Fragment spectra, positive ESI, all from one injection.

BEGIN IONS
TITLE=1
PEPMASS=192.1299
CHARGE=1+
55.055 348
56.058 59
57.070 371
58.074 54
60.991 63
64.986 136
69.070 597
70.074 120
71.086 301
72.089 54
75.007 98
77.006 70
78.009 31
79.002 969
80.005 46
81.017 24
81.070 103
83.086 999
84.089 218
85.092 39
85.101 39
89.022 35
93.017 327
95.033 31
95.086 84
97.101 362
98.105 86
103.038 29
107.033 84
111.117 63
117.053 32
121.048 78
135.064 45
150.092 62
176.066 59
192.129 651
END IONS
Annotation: Formula: undetermined. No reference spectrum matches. Retention 2.9 min.

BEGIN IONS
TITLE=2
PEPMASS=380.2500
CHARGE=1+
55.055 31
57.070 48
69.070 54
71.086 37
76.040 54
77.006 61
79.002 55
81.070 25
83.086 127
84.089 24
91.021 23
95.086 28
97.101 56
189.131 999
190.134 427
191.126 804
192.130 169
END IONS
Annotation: Fragments with one fitting formula: 97.101 C7H13+, 83.086 C6H11+, 76.040 C2H6NO2+, 69.070 C5H9+. Formula: undetermined. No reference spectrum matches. Retention 2.9 min.

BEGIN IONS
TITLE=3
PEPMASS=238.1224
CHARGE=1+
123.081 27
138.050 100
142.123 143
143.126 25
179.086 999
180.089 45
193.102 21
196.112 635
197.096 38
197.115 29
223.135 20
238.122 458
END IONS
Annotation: Best ion formula, uncertain: C16H16NO+. Confidence 0.68. Retention 2.9 min.
Peak assignments: m/z 179.086 C14H11+ loss of C2H5NO | m/z 196.112 C14H14N+ loss of C2H2O | m/z 238.122 precursor

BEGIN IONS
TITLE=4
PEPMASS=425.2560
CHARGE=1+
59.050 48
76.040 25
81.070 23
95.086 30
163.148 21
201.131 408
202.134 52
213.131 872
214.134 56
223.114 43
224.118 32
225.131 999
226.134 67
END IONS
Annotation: The ion at 213.131 would be the monomer if this is a proton-bound dimer. Formula candidates: C20H41O7S+ (score 0.13, explains 87%). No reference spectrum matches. Retention 3.0 min.

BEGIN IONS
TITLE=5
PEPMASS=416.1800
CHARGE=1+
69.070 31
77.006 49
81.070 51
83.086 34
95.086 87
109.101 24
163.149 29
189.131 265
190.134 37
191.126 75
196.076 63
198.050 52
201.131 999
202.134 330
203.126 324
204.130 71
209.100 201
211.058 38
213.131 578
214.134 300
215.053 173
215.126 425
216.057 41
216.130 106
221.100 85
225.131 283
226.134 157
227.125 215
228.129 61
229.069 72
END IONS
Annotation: Fragments with one fitting formula: 95.086 C7H11+, 81.070 C6H9+. Formula: undetermined. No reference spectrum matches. Retention 3.0 min.

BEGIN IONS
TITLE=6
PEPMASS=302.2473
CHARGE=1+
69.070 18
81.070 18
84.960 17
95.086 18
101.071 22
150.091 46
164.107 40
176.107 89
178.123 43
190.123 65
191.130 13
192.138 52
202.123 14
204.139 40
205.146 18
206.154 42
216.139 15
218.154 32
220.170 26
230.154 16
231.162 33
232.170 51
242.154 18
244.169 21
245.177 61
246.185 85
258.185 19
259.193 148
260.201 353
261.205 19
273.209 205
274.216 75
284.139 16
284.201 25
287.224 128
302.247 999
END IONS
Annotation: Likely formula C20H31NO ([M+H]+, ion C20H32NO+). Confidence 0.85. Retention 3.0 min.
Peak assignments: m/z 69.070 C5H9+ | m/z 81.070 C6H9+ | m/z 95.086 C7H11+ | m/z 150.091 C9H12NO+ | m/z 164.107 C10H14NO+ | m/z 176.107 C11H14NO+ | m/z 178.123 C11H16NO+ | m/z 190.123 C12H16NO+ | m/z 192.138 C12H18NO+ | m/z 204.139 C13H18NO+ loss of C7H14 | m/z 206.154 C13H20NO+ loss of C7H12 | m/z 216.139 C14H18NO+ loss of C6H14 | m/z 218.154 C14H20NO+ loss of C6H12 | m/z 220.170 C14H22NO+ loss of C6H10 | m/z 230.154 C15H20NO+ loss of C5H12 | m/z 232.170 C15H22NO+ loss of C5H10 | m/z 244.169 C16H22NO+ loss of C4H10 | m/z 245.177 C16H23NO+• | m/z 246.185 C16H24NO+ loss of C4H8 | m/z 258.185 C17H24NO+ loss of C3H8 | m/z 259.193 C17H25NO+• | m/z 260.201 C17H26NO+ loss of C3H6 | m/z 273.209 C18H27NO+• | m/z 274.216 C18H28NO+ loss of C2H4 | m/z 287.224 C19H29NO+• | m/z 302.247 precursor

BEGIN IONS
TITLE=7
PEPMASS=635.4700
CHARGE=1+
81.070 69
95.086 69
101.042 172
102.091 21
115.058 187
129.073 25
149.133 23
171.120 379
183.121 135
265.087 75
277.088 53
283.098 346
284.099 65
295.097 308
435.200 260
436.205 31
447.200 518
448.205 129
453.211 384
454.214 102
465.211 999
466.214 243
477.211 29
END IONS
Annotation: Fragments with one fitting formula: 95.086 C7H11+, 81.070 C6H9+. Formula: undetermined. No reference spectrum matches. Retention 3.0 min.

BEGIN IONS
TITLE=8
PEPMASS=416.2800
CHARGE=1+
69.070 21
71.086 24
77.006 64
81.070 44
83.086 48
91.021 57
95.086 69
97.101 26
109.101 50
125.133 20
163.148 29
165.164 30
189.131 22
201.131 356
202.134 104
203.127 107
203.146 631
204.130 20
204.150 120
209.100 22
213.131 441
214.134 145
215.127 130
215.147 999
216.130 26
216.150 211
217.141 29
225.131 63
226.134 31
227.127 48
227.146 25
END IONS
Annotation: Composition C25H38NO4+; not identified further. Much of the strong signal is not assigned to this ion. Retention 3.1 min.

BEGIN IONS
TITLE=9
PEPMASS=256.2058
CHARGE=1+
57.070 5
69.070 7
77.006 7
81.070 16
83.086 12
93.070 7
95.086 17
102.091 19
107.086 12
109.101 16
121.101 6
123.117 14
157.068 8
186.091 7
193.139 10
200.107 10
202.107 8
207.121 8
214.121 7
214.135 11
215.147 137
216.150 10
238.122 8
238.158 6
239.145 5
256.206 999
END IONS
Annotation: Fragments with one fitting formula: 123.117 C9H15+, 109.101 C8H13+, 107.086 C8H11+, 95.086 C7H11+, 93.070 C7H9+, 83.086 C6H11+, 81.070 C6H9+, 69.070 C5H9+. Formula: undetermined. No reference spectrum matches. Retention 3.1 min.

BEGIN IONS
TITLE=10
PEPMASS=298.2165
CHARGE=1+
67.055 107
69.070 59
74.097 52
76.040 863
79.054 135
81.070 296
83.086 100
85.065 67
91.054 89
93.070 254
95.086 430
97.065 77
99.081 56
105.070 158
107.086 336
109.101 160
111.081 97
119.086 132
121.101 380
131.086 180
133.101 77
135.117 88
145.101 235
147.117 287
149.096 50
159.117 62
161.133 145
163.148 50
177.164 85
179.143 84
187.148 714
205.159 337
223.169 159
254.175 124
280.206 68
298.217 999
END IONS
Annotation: Fragments with one fitting formula: 163.148 C12H19+, 161.133 C12H17+, 159.117 C12H15+, 147.117 C11H15+, 145.101 C11H13+, 135.117 C10H15+, 133.101 C10H13+, 131.086 C10H11+, 121.101 C9H13+, 119.086 C9H11+, 109.101 C8H13+, 107.086 C8H11+, 105.070 C8H9+, 95.086 C7H11+, 93.070 C7H9+, 91.054 C7H7+, 83.086 C6H11+, 81.070 C6H9+, 79.054 C6H7+, 76.040 C2H6NO2+, 74.097 C4H12N+, 69.070 C5H9+, 67.055 C5H7+. Formula: undetermined. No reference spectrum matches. Retention 3.1 min.

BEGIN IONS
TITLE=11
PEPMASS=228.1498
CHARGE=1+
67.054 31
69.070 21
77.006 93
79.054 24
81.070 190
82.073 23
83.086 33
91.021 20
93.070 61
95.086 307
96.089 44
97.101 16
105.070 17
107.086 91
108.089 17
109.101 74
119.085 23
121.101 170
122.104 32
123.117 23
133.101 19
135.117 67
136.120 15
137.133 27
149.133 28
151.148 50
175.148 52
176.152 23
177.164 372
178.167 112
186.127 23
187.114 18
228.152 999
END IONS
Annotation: Likely formula C13H22OS ([M+H]+, ion C13H23OS+). What was isolated is the M+1 isotope of that ion. Confidence 0.82. Retention 3.1 min.

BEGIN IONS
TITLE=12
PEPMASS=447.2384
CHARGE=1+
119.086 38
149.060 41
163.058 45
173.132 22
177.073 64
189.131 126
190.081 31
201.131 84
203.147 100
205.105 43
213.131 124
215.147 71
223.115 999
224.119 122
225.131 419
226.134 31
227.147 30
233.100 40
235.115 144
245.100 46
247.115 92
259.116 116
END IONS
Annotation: Best ion formula, uncertain: C26H39O2S2+. Confidence 0.54. Retention 3.2 min.
Peak assignments: m/z 149.060 C9H9O2+ | m/z 163.058 C10H11S+ | m/z 177.073 C11H13S+ | m/z 189.131 C10H21OS+ | m/z 201.131 C11H21OS+ | m/z 203.147 C11H23OS+ | m/z 205.105 C13H17S+ | m/z 213.131 C12H21OS+ | m/z 215.147 C12H23OS+ | m/z 223.115 C13H19OS+ | m/z 225.131 C13H21OS+ | m/z 235.115 C14H19OS+ | m/z 245.100 C15H17OS+ | m/z 247.115 C15H19OS+ | m/z 259.116 C16H19OS+

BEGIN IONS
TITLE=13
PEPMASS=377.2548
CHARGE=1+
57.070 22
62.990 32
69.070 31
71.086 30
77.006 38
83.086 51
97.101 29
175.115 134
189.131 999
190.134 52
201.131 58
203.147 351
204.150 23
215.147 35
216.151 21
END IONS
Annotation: Likely formula C10H20OS ([2M+H]+, ion C20H41O2S2+). This ion alone may not settle the call. Confidence 0.77. Retention 3.2 min.
Peak assignments: m/z 83.086 C6H11+ | m/z 175.115 C9H19OS+ | m/z 189.131 C10H21OS+ | m/z 201.131 C11H21OS+ | m/z 203.147 C11H23OS+

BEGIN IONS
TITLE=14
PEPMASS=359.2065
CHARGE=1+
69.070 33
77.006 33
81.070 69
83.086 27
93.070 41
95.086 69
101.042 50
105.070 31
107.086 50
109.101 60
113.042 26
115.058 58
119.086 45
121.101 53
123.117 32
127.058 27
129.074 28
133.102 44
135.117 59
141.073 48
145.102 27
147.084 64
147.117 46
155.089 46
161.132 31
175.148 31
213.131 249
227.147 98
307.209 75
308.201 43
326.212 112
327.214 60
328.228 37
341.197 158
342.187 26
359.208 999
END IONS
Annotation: Best ion formula, uncertain: C18H31O7+. This spectrum alone may not be enough to confirm it. Retention 3.2 min.

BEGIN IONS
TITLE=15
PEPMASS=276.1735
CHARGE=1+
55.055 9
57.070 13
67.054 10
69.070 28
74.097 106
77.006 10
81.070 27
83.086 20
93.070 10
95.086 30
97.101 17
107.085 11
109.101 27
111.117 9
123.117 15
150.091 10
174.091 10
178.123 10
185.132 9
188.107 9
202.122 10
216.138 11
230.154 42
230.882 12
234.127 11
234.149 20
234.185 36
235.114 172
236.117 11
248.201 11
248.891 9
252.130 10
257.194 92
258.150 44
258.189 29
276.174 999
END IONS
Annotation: Fragments with one fitting formula: 123.117 C9H15+, 111.117 C8H15+, 109.101 C8H13+, 107.085 C8H11+, 97.101 C7H13+, 95.086 C7H11+, 93.070 C7H9+, 83.086 C6H11+, 81.070 C6H9+, 74.097 C4H12N+, 69.070 C5H9+, 67.054 C5H7+, 57.070 C4H9+, 55.055 C4H7+. Formula: undetermined. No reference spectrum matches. Retention 3.2 min.

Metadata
Source given for the study: environmental samples
MS platform: Q Exactive
Preparation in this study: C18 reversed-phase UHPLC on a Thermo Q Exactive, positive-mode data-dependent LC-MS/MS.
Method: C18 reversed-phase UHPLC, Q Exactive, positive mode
Study: EMP 500 Metabolomics
